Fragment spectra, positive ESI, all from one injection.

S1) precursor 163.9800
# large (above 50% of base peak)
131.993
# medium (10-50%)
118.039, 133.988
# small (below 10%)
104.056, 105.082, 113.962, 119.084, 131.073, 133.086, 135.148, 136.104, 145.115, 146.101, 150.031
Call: Likely inorganic or metal-containing ion. A better scan would help confirm this. Confidence 0.78. Retention time: 19.7 min.

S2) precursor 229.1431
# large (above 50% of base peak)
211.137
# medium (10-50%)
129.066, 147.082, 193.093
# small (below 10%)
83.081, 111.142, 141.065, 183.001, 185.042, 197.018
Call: Ion formula probably C12H21O4+. A better scan would help confirm this. Some main peaks are unassigned, so the spectrum may be mixed. Retention time: 19.8 min.

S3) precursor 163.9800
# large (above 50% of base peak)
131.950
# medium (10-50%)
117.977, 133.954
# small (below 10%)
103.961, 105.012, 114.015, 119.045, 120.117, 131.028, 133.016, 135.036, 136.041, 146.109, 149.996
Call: Likely inorganic or metal-containing ion. A better scan would help confirm this. Confidence 0.78. Retention time: 19.8 min.

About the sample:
Organism or sample type: Homo sapiens
Instrument: LTQ Orbitrap Velos (Thermo Scientific)
Material: maternal plasma
Data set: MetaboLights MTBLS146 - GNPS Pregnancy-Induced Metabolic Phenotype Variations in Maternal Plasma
Tags: Homo sapiens
